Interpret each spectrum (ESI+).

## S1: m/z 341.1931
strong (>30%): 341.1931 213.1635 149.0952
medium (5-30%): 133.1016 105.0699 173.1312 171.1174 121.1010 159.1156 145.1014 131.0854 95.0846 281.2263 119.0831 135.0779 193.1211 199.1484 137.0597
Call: By mass alone: 173.1312 C13H17+, 159.1156 C12H15+, 145.1014 C11H13+, 133.1016 C10H13+, 131.0854 C10H11+, 121.1010 C9H13+, 105.0699 C8H9+, 95.0846 C7H11+. Formula: undetermined. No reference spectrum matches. It comes off at 250 s.

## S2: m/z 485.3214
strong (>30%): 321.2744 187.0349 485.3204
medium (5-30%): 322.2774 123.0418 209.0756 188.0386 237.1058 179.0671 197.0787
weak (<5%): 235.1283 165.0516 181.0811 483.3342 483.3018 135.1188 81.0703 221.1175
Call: Ion formula probably C28H46NaO5+. It comes off at 445 s.
Fragment ions: 123.0418 = C5H8NaO2+; 165.0516 = C7H10NaO3+; 179.0671 = C8H12NaO3+; 187.0349 = C9H8NaO3+; 235.1283 = C12H20NaO3+; 321.2744 = C19H38NaO2+ (C9H8O3 lost); 485.3204 = C28H46NaO5+ precursor

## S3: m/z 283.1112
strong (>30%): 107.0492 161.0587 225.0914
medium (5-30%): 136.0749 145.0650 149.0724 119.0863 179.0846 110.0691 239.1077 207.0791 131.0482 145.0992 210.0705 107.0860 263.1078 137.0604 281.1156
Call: By mass alone: 107.0860 C8H11+, 107.0492 C7H7O+. Formula: undetermined. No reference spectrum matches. It comes off at 223 s.

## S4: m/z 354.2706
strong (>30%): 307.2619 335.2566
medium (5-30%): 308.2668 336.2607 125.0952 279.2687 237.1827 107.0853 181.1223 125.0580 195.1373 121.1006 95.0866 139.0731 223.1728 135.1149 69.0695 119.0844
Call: Ion formula probably C21H37O4+. The selected precursor is its M+1 isotope peak. It comes off at 410 s.

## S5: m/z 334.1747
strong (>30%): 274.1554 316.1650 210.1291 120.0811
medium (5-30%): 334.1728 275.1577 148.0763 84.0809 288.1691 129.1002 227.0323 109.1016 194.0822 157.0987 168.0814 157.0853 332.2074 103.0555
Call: Composition C17H24N3O4+; not identified further. A better scan would help confirm this. It comes off at 210 s.

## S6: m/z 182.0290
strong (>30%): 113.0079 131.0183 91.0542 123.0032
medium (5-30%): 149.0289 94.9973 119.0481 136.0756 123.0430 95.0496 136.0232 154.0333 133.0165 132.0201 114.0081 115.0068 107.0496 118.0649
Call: Mass differences fit CO to 154.0333, CH2O2 to 136.0232. By mass alone: 107.0496 C7H7O+, 95.0496 C6H7O+. Formula: undetermined. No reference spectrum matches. It comes off at 20 s.

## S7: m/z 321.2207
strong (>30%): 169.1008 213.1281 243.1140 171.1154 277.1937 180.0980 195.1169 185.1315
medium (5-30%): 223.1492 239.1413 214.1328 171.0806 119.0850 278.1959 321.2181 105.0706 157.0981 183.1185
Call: Ion formula probably C23H29O+. Another ion of the same compound would help confirm this. It comes off at 280 s.
Fragment ions: 119.0850 = C9H11+; 169.1008 = C13H13+ (C10H16O lost); 171.0806 = C12H11O+ (C11H18 lost); 171.1154 = C13H15+ (C10H14O lost); 185.1315 = C14H17+ (C9H12O lost); 195.1169 = C15H15+ (C8H14O lost); 239.1413 = C17H19O+ (C6H10 lost); 277.1937 = C21H25+ (C2H4O lost); 321.2181 = C23H29O+ precursor

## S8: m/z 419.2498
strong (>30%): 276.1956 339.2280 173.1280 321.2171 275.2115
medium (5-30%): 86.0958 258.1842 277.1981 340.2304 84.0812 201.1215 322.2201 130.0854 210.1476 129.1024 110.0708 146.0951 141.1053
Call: Ion formula probably C18H35N4O7+. A better scan would help confirm this. It comes off at 179 s.
Fragment ions: 84.0812 = C5H10N+; 86.0958 = C5H12N+; 110.0708 = C5H8N3+; 129.1024 = C6H13N2O+; 130.0854 = C6H12NO2+; 146.0951 = C10H12N+; 173.1280 = C8H17N2O2+; 201.1215 = C9H17N2O3+; 210.1476 = C12H20NO2+; 258.1842 = C17H24NO+ (CH11N3O6 lost); 275.2115 = C17H27N2O+ (CH8N2O6 lost); 276.1956 = C17H26NO2+ (CH9N3O5 lost)
Candidates for C18H34N4O7 [M+H]+, with the chance of each: CC(C)CC(NC(=O)C(NC(=O)C(NC(=O)C(N)CO)C(C)O)C(C)C)C(=O)O: 14%; CCC(C)C(NC(=O)C(NC(=O)C(NC(=O)C(N)CO)C(C)O)C(C)C)C(=O)O (in silico): 3%; none of these: 83%

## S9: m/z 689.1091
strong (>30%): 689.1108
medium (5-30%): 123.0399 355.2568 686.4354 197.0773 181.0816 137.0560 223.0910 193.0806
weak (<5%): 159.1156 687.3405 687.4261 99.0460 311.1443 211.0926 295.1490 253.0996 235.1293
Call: By mass alone: 159.1156 C12H15+. Formula: undetermined. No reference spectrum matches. It comes off at 525 s.

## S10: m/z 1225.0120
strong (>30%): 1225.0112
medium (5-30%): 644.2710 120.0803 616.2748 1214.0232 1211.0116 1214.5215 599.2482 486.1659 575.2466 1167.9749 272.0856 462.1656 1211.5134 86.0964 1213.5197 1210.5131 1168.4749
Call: By mass alone: 120.0803 C8H10N+, 86.0964 C5H12N+. Formula: undetermined. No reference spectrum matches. It comes off at 335 s.

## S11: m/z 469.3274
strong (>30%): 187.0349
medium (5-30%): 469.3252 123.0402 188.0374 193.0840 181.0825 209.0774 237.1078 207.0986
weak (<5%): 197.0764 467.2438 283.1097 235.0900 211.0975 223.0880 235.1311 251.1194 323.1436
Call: Ion formula probably C28H46NaO4+. It comes off at 501 s.
Fragment ions: 123.0402 = C5H8NaO2+; 181.0825 = C8H14NaO3+; 187.0349 = C9H8NaO3+; 193.0840 = C11H13O3+; 197.0764 = C8H14NaO4+; 207.0986 = C10H16NaO3+; 209.0774 = C9H14NaO4+; 237.1078 = C11H18NaO4+

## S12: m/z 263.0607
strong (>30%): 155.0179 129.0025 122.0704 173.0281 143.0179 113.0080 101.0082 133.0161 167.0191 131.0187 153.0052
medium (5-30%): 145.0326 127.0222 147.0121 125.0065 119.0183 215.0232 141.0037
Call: Mass differences fit C5H8O4 to 131.0187, C6H10O5 to 101.0082. Formula: undetermined. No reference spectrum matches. It comes off at 19 s.

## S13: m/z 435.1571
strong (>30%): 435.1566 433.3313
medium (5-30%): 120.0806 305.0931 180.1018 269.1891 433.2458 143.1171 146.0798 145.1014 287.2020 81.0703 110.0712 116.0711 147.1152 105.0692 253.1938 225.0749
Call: By mass alone: 146.0798 C6H12NO3+, 145.1014 C11H13+, 120.0806 C8H10N+, 116.0711 C5H10NO2+, 105.0692 C8H9+, 81.0703 C6H9+. Formula: undetermined. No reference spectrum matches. It comes off at 223 s.

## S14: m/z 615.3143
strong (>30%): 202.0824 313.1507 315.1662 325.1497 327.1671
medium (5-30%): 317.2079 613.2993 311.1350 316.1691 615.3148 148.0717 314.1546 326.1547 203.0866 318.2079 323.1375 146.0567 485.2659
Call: Tentatively Urobilinogen, CCC1=C(C)C(Cc2[nH]c(Cc3[nH]c(CC4NC(=O)C(C)=C4CC)c(C)c3CCC(=O)O)c(CCC(=O)O)c2C)NC1=O (C33H44N4O6, [M+Na]+). Class: Tetrapyrroles and derivatives. It comes off at 407 s.
Fragment ions: 146.0567 = C7H9NNaO+; 615.3148 = C33H44N4NaO6+ precursor
Candidates for C33H44N4O6 [M+Na]+, with the chance of each: Urobilinogen, CCC1=C(C)C(Cc2[nH]c(Cc3[nH]c(CC4NC(=O)C(C)=C4CC)c(C)c3CCC(=O)O)c(CCC(=O)O)c2C)NC1=O: 53%; CCC1=C(C)C(Cc2[nH]c(Cc3[nH]c(CC4NC(=O)C(CC)=C4C)c(C)c3CCC(=O)O)c(CCC(=O)O)c2C)NC1=O: 16%; none of these: 31%

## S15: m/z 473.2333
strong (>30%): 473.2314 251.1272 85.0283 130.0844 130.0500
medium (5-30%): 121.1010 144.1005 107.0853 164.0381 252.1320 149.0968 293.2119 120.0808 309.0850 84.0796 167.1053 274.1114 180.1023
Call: Ion formula probably C19H33N6O8+. The call may need more than this one scan. It comes off at 235 s.
Fragment ions: 84.0796 = C5H10N+; 85.0283 = C4H5O2+; 107.0853 = C8H11+; 120.0808 = C8H10N+; 121.1010 = C9H13+; 130.0500 = C5H8NO3+; 144.1005 = C7H14NO2+; 167.1053 = C10H15O2+; 180.1023 = C10H14NO2+; 274.1114 = C9H16N5O5+ (C10H17NO3 lost); 309.0850 = C14H15NO7+•; 473.2314 = C19H33N6O8+ precursor

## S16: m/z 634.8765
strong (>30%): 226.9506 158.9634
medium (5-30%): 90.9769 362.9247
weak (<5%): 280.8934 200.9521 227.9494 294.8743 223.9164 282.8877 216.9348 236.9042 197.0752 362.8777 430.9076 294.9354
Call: Likely inorganic or metal-containing ion. It comes off at 737 s.

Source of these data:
Species: Mus musculus
Instrument: maXis
Preparation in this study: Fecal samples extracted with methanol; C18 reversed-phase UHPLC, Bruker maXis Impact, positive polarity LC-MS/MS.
Extract: methanol
Material: feces
Method: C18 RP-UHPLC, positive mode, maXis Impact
Title: SEED Mouse Fecal
Repository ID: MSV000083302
